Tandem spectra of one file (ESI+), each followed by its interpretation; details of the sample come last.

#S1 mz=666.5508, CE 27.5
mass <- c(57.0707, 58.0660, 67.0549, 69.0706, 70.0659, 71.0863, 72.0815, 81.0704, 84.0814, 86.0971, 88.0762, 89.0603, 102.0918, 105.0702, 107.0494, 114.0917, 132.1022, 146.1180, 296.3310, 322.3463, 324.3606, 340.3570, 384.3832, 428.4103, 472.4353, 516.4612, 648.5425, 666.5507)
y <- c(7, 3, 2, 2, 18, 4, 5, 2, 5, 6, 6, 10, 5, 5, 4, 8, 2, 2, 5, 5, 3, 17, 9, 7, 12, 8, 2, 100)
Mass differences fit H2O to 648.5425. Fragments with one fitting formula: 146.1180 C7H16NO2+, 132.1022 C6H14NO2+, 114.0917 C6H12NO+, 107.0494 C7H7O+, 105.0702 C8H9+, 102.0918 C5H12NO+, 89.0603 C4H9O2+, 88.0762 C4H10NO+, 86.0971 C5H12N+, 84.0814 C5H10N+, 81.0704 C6H9+, 72.0815 C4H10N+. Commonly read as 89.0603 (polyethylene glycol unit), 84.0814 (lysine or pipecolate immonium), though other structures fit. Formula: undetermined. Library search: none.

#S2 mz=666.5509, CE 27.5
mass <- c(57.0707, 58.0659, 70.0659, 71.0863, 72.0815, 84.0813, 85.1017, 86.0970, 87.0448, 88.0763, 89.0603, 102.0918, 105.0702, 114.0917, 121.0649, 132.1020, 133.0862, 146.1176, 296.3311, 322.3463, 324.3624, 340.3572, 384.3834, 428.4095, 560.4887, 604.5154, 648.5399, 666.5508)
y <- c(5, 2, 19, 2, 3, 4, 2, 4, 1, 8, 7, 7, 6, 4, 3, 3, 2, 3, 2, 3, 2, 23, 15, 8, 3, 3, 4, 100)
Fragments with one fitting formula: 146.1176 C7H16NO2+, 133.0862 C6H13O3+, 132.1020 C6H14NO2+, 121.0649 C8H9O+, 114.0917 C6H12NO+, 105.0702 C8H9+, 102.0918 C5H12NO+, 89.0603 C4H9O2+, 88.0763 C4H10NO+, 87.0448 C4H7O2+, 86.0970 C5H12N+, 85.1017 C6H13+, 84.0813 C5H10N+. Commonly read as 89.0603 (polyethylene glycol unit), 86.0970 (leucine or isoleucine immonium), 84.0813 (lysine or pipecolate immonium), though other structures fit. Formula: undetermined. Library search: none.

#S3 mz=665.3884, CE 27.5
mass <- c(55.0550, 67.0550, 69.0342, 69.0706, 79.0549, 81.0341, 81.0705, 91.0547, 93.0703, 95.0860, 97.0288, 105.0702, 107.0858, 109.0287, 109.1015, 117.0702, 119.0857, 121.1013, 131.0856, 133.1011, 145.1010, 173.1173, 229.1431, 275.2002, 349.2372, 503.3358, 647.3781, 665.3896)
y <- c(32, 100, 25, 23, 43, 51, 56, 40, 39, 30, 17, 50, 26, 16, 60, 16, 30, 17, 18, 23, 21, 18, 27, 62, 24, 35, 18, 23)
label <- c("C4H7+", "C5H7+", "C4H5O+", "C5H9+", "C6H7+", "C5H5O+", "C6H9+", "C7H7+", "C7H9+", "C7H11+", "C5H5O2+", "C8H9+", "C8H11+", "C6H5O2+", "C8H13+", "C9H9+", "C9H11+", "C9H13+", "C10H11+", "C10H13+", "C11H13+", "C9H17O3+", "C12H21O4+", NA, "C21H33O4+", NA, NA, "C36H57O11+ (precursor)")
Ion formula probably C36H57O11+. Confidence 0.81.

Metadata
Source given for the study: Cucurbita moschata
MS platform: Q Exactive
Data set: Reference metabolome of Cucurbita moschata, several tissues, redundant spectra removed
